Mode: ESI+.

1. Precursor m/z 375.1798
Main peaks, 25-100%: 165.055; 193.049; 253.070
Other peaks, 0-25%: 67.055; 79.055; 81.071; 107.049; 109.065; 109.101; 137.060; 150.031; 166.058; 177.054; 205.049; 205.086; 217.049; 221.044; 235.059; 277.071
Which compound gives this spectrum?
Likely formula C21H26O6 ([M+H]+, ion C21H27O6+). Energy setting: 27.5.

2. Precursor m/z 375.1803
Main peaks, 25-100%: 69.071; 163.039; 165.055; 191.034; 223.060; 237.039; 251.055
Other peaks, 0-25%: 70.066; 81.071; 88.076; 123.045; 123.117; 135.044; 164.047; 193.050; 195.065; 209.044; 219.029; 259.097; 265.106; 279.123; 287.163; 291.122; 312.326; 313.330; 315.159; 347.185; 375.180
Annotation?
Neutral losses: CO to 347.185. Likely formula C21H26O6 ([M+H]+, ion C21H27O6+). Energy setting: 27.5.

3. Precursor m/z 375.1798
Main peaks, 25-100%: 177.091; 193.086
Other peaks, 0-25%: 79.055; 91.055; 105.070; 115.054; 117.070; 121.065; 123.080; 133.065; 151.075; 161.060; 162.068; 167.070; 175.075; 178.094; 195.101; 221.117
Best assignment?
Likely formula C21H26O6 ([M+H]+, ion C21H27O6+). Energy setting: 27.5.
Structure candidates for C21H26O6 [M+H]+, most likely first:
  Hexahydrocurcumin, COc1cc(CCC(=O)CC(O)CCc2ccc(O)c(OC)c2)ccc1O, p=0.05
  CC=Cc1cc(OC)c(O)c(C(CO)Cc2cc(OC)c(O)c(OC)c2)c1, p=0.04
  COc1cc(C2Oc3c(OC)cc(CCCO)cc3C2C)cc(OC)c1O (in silico), p=0.04
  not listed, p=0.87

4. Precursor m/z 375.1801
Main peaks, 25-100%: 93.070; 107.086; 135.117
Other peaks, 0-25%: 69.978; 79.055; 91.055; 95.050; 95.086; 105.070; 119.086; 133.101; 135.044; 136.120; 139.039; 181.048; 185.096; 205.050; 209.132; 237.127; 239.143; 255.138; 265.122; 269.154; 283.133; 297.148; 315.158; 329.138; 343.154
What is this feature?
Likely formula C21H26O6 ([M+H]+, ion C21H27O6+). Energy setting: 27.5.

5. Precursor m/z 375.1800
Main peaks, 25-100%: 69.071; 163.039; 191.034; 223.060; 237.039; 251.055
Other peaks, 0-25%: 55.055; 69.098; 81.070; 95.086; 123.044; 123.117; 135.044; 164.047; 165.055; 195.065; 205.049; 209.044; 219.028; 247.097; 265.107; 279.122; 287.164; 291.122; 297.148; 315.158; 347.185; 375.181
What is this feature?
Neutral losses: CO to 347.185. Likely formula C21H26O6 ([M+H]+, ion C21H27O6+). Energy setting: 27.5.

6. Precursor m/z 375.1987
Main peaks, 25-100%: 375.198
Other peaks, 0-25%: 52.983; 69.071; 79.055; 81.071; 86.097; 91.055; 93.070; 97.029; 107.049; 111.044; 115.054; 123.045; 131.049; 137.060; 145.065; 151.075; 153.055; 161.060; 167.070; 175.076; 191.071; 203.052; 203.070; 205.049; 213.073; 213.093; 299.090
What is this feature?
Ion formula probably C16H32NaO8+. Energy setting: 27.5.

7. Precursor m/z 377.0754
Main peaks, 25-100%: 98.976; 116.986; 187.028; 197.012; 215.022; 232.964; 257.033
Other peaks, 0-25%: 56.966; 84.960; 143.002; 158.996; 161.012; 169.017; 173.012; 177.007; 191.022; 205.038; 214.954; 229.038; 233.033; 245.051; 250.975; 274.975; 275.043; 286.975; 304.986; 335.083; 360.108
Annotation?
Likely metal adduct ion. Energy setting: 27.5.

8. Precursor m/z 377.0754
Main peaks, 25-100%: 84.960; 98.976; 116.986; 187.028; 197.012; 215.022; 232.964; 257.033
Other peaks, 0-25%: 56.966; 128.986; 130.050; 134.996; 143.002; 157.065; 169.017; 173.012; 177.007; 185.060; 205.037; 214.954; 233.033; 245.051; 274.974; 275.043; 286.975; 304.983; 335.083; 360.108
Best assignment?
Likely metal adduct ion. Energy setting: 27.5.

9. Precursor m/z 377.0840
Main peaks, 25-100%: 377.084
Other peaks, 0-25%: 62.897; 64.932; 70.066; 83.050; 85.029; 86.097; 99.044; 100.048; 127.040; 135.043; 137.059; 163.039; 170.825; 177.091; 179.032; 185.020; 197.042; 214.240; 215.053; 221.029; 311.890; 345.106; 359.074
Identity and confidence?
Neutral losses: H2O to 359.074. Small ions: 127.040 C6H7O3+, 99.044 C5H7O2+, 86.097 C5H12N+, 83.050 C5H7O+, 70.066 C4H8N+. Energy setting: 27.5.

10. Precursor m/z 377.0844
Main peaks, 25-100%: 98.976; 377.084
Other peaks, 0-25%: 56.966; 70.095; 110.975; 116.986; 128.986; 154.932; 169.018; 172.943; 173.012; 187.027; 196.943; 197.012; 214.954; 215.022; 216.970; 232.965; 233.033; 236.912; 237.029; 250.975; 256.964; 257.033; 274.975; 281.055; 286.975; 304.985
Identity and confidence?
Ion formula probably C16H18NaO9+. The call may need more than this one scan. Much of the strong signal is not assigned to this ion. Energy setting: 27.5.

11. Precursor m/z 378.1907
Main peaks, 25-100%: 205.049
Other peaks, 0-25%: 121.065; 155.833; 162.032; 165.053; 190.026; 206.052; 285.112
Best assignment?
Ion formula probably C20H28NO6+. Energy setting: 27.5.

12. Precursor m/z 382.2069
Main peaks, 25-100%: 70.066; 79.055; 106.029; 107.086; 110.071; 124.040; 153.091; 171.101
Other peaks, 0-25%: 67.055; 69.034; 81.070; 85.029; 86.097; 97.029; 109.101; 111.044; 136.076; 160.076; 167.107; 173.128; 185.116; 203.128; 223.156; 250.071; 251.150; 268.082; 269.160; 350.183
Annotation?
Ion formula probably C16H32NO9+. Energy setting: 27.5.

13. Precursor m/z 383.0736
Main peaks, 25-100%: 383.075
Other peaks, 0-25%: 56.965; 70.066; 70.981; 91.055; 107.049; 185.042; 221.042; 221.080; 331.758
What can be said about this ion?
Small ions: 107.049 C7H7O+, 91.055 C7H7+, 70.066 C4H8N+. Energy setting: 27.5.

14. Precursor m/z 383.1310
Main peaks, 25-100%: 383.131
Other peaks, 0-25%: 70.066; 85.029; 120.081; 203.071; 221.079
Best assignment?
Neutral losses: C6H10O5 to 221.079. Small ions: 120.081 C8H10N+, 85.029 C4H5O2+. Energy setting: 27.5.

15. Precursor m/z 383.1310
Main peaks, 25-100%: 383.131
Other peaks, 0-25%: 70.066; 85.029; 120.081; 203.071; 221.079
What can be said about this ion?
Neutral losses: C6H10O5 to 221.079. Small ions: 120.081 C8H10N+, 85.029 C4H5O2+. Energy setting: 27.5.

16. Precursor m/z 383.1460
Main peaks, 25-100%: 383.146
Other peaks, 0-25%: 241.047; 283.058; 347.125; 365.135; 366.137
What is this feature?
Neutral losses: H2O to 365.135. Ranked ion formulas (unconfirmed): C15H28O9P+ 0.44; C20H24NaO6+ 0.31; C17H23N2O8+ 0.14. Energy setting: 27.5.

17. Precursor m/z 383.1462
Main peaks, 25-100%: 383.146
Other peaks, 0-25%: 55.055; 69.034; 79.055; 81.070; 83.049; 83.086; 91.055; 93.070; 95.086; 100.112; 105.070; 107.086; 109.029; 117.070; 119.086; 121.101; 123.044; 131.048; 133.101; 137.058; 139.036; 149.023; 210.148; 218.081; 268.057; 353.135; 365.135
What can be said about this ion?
Neutral losses: CH2O to 353.135. Ion formula probably C20H24NaO6+. Energy setting: 27.5.

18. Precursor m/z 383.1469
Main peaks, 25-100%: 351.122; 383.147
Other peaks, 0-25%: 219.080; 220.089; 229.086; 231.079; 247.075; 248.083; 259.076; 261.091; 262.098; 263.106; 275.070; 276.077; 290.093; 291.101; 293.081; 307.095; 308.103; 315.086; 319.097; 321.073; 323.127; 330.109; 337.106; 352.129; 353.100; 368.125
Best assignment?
Neutral losses: CH4O to 351.122, C2H6O to 337.106, C2H4O2 to 323.127, C5H8 to 315.086. Likely formula C22H22O6 ([M+H]+, ion C22H23O6+). Energy setting: 27.5.

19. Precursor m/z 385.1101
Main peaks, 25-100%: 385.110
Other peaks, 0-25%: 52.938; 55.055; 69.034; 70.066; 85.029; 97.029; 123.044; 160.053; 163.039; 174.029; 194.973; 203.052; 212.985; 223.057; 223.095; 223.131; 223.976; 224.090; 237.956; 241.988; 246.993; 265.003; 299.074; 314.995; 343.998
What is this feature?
Neutral losses: C6H10O5 to 223.057. Small ions: 97.029 C5H5O2+, 85.029 C4H5O2+, 70.066 C4H8N+, 69.034 C4H5O+. Energy setting: 27.5.

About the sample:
Species named by the depositors: Clematis chinensis
Mass spectrometer: Q Exactive
Dataset: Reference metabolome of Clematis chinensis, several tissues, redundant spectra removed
